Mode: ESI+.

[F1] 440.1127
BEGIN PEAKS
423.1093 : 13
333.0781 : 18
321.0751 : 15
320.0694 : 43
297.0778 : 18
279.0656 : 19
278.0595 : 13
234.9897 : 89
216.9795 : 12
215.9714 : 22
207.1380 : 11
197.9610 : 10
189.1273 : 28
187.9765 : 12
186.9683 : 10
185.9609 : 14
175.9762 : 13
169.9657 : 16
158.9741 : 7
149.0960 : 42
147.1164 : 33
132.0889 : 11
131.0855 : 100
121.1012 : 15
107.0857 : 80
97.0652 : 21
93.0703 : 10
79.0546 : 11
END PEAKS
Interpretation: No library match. Formula: undetermined. Small ions: 149.0960 C10H13O+, 131.0855 C10H11+, 107.0857 C8H11+, 97.0652 C6H9O+, 93.0703 C7H9+, 79.0546 C6H7+. It comes off at 1.8 min.

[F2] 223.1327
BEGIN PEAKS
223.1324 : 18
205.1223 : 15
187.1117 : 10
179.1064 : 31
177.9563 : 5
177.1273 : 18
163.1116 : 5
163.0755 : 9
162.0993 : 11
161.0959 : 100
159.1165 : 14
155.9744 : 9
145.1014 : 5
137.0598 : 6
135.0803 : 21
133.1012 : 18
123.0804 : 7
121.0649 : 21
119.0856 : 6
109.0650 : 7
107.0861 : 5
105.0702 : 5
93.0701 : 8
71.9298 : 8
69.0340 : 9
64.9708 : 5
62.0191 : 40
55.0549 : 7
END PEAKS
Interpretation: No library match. Formula: undetermined. Small ions: 161.0959 C11H13O+, 159.1165 C12H15+, 135.0803 C9H11O+, 123.0804 C8H11O+, 121.0649 C8H9O+, 119.0856 C9H11+, 109.0650 C7H9O+, 107.0861 C8H11+, 93.0701 C7H9+, 69.0340 C4H5O+. It comes off at 1.8 min.

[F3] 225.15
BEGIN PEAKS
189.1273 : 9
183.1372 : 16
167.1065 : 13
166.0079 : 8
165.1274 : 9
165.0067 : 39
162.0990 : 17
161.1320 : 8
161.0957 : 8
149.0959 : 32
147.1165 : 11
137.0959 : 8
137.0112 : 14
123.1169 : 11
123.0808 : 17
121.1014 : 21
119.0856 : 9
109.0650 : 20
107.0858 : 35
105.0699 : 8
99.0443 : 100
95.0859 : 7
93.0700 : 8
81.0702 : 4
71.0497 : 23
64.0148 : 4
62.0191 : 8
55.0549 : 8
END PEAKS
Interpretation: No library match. Formula: undetermined. Small ions: 165.1274 C11H17O+, 149.0959 C10H13O+, 147.1165 C11H15+, 137.0959 C9H13O+, 123.1169 C9H15+, 123.0808 C8H11O+, 119.0856 C9H11+, 109.0650 C7H9O+, 107.0858 C8H11+, 105.0699 C8H9+, 99.0443 C5H7O2+, 95.0859 C7H11+, 93.0700 C7H9+, 71.0497 C4H7O+. It comes off at 1.8 min.

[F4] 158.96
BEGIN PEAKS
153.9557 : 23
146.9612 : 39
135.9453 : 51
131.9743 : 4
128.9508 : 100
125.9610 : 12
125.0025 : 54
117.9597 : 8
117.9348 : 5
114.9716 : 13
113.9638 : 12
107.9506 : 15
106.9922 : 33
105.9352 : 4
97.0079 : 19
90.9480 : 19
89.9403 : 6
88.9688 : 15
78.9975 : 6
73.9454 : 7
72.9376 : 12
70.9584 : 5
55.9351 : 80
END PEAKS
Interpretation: Likely inorganic or metal-containing ion. It comes off at 1.8 min.

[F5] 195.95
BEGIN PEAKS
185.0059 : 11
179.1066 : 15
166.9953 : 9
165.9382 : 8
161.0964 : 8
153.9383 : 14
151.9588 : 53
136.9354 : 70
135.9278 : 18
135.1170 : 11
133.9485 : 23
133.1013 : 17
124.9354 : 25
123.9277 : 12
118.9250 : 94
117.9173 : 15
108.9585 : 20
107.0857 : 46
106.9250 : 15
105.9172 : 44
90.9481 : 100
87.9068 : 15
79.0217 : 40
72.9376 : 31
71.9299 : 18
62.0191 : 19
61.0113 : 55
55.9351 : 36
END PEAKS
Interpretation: Likely inorganic or metal-containing ion. It comes off at 1.9 min.

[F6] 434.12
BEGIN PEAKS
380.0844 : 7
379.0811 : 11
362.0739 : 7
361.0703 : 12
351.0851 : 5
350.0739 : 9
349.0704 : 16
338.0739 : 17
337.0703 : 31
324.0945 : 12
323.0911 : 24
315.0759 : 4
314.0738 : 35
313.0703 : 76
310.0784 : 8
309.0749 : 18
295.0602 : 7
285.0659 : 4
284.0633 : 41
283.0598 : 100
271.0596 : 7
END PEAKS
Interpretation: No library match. Formula: undetermined. It comes off at 1.9 min.

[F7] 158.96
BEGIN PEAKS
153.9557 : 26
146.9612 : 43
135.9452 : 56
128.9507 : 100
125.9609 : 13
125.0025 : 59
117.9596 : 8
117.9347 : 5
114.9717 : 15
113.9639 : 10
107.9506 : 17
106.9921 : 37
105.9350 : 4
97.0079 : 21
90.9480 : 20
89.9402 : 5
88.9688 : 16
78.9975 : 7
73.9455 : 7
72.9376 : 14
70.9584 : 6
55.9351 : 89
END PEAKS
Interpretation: Likely inorganic or metal-containing ion. It comes off at 1.9 min.

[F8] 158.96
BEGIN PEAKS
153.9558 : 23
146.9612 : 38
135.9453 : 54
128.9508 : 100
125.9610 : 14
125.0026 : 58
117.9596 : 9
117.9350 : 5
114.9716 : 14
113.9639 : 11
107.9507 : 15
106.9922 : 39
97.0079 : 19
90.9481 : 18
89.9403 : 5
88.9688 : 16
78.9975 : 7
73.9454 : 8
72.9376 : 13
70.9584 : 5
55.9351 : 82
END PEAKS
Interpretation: Likely inorganic or metal-containing ion. It comes off at 2.0 min.

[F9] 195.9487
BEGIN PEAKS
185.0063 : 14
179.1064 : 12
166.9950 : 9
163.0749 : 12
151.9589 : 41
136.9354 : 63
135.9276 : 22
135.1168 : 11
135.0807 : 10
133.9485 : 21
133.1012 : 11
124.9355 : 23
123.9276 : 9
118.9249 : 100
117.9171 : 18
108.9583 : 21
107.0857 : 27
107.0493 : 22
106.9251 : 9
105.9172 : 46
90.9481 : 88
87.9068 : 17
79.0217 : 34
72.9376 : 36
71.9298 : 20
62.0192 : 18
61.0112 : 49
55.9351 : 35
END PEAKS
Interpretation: Likely inorganic or metal-containing ion. It comes off at 2.0 min.

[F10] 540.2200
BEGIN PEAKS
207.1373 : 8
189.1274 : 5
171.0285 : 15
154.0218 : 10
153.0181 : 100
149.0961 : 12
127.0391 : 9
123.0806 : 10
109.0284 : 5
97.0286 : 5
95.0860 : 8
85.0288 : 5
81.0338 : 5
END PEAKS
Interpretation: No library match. Formula: undetermined. Small ions: 149.0961 C10H13O+, 127.0391 C6H7O3+, 123.0806 C8H11O+, 109.0284 C6H5O2+, 97.0286 C5H5O2+, 95.0860 C7H11+. It comes off at 2.0 min.

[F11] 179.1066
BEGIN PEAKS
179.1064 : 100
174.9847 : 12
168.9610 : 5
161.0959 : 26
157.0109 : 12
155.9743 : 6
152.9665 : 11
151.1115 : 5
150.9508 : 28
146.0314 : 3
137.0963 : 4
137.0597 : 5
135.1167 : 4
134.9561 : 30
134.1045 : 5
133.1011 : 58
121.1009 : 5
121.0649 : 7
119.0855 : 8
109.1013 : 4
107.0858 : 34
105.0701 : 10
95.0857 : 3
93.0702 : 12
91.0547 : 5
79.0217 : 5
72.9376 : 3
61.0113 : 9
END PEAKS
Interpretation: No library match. Formula: undetermined. Small ions: 151.1115 C10H15O+, 137.0963 C9H13O+, 121.0649 C8H9O+, 119.0855 C9H11+, 109.1013 C8H13+, 107.0858 C8H11+, 105.0701 C8H9+, 95.0857 C7H11+, 93.0702 C7H9+, 91.0547 C7H7+. It comes off at 2.1 min.

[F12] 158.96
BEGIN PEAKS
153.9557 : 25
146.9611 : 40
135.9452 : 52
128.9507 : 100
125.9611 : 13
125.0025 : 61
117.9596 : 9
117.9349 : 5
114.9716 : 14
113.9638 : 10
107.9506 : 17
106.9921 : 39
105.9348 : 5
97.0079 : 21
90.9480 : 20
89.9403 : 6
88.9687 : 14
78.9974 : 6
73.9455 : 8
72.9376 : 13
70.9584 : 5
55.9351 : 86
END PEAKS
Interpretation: Likely inorganic or metal-containing ion. It comes off at 2.1 min.

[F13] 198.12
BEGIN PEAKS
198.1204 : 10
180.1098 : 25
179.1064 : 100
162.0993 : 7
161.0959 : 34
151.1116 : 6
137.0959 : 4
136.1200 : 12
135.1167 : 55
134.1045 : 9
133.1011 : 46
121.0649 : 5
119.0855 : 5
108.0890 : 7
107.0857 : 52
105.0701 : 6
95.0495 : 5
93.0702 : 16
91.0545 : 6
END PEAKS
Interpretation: [M+H]+ of C11H16O3, probably Loliolide, CC1(C)CC(O)CC2(C)OC(=O)C=C12. Likely class: Benzofurans. What was isolated is the M+1 isotope of that ion. It comes off at 2.1 min.

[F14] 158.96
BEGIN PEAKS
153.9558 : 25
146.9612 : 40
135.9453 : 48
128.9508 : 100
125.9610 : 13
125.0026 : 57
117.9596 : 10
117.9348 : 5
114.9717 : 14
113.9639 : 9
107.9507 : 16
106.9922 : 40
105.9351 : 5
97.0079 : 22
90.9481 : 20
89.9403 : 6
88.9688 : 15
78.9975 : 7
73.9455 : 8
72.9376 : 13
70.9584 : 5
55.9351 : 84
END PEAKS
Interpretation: Likely inorganic or metal-containing ion. It comes off at 2.2 min.

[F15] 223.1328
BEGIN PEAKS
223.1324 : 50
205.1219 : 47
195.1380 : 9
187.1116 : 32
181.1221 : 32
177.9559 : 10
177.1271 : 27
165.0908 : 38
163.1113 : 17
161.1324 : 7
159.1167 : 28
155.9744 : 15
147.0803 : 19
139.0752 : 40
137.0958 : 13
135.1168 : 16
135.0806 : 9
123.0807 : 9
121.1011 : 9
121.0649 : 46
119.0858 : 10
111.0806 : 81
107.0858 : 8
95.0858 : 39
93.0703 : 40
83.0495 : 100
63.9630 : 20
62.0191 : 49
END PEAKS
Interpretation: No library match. Formula: undetermined. Small ions: 161.1324 C12H17+, 159.1167 C12H15+, 137.0958 C9H13O+, 135.0806 C9H11O+, 123.0807 C8H11O+, 121.0649 C8H9O+, 119.0858 C9H11+, 111.0806 C7H11O+, 107.0858 C8H11+, 95.0858 C7H11+, 93.0703 C7H9+, 83.0495 C5H7O+. It comes off at 2.2 min.

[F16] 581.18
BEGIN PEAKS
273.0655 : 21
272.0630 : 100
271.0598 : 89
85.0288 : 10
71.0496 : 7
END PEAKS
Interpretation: Best ion formula, uncertain: C27H31O14+. What was isolated is the M+2 isotope of that ion. It comes off at 2.2 min.

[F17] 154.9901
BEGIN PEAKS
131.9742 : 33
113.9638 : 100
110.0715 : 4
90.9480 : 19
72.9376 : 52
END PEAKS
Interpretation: Likely inorganic or metal-containing ion. It comes off at 2.2 min.

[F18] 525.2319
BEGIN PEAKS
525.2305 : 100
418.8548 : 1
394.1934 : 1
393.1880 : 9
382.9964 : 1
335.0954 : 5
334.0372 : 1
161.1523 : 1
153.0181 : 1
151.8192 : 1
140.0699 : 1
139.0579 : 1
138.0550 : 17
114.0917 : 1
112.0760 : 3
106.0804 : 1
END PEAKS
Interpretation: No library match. Formula: undetermined. Small ions: 138.0550 C7H8NO2+, 114.0917 C6H12NO+, 112.0760 C6H10NO+. It comes off at 2.2 min.

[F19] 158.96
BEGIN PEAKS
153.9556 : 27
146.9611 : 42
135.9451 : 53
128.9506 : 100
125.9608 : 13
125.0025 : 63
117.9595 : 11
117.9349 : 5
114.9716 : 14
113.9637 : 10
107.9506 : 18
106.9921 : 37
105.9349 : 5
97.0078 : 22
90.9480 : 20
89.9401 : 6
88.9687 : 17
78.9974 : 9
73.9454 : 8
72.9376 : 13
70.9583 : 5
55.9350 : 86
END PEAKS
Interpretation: Likely inorganic or metal-containing ion. It comes off at 2.2 min.

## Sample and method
Species: Euphorbiaceae
Mass spectrometer: Q-Exactive Plus
Preparation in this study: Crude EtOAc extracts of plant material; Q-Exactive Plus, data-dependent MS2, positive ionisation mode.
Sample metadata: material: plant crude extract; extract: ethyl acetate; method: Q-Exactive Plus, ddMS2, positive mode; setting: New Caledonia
Study: New Caledonian Euphorbiaceae part1
MassIVE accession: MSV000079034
